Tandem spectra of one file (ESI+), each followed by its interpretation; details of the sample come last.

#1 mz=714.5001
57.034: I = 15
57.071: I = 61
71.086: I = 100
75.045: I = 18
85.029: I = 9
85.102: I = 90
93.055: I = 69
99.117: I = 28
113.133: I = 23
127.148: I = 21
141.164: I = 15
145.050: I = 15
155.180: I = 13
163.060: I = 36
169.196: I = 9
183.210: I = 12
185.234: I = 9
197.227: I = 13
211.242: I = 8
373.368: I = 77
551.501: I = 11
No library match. No formula scored well. Fragments with one fitting formula: 169.196 C12H25+, 155.180 C11H23+, 141.164 C10H21+, 127.148 C9H19+, 113.133 C8H17+, 99.117 C7H15+, 93.055 C3H9O3+, 85.102 C6H13+, 85.029 C4H5O2+, 75.045 C3H7O2+. RT = 22.0 min

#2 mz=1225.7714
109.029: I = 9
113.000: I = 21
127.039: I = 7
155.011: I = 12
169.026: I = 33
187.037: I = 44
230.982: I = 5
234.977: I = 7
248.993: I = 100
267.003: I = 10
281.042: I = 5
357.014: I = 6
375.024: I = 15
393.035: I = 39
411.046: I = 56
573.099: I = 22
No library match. No formula scored well. Fragments with one fitting formula: 127.039 C6H7O3+, 109.029 C6H5O2+. RT = 22.1 min

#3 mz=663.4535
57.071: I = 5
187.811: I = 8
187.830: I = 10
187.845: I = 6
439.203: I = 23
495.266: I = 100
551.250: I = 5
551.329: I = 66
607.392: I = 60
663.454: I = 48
[M+H]+ of C42H63O4P, probably Tris(2,4-di-tert-butylphenyl)phosphate, CC(C)(C)c1ccc(OP(=O)(Oc2ccc(C(C)(C)C)cc2C(C)(C)C)Oc2ccc(C(C)(C)C)cc2C(C)(C)C)c(C(C)(C)C)c1. RT = 22.1 min

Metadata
Source: Halapricum desulfurican
Acquired on: Q Exactive
Sample: material: archaeal cells, intact polar lipids; strain: HSR12-1
Project: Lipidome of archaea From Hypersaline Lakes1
Tags: hypersaline lakes, lipids, archaea, sulfur-respiring haloarchaea
